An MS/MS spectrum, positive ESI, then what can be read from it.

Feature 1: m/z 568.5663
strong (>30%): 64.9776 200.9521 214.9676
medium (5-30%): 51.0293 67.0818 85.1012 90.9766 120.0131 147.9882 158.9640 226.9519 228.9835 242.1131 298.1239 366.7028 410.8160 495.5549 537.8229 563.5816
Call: Likely inorganic or metal-containing ion. Estimated probability 0.80.

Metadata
Acquired on: Q Exactive
Preparation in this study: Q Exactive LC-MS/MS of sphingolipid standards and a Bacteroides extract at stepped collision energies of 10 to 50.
Sample metadata: method: MS/MS collision energy 30; run type: standard; material: C18 dihydroceramide d18:0/18:0 standard
Study: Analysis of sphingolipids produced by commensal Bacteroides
Tags: sphingolipids, bacteria, Bacteroides, microbiome, ceramides
Repository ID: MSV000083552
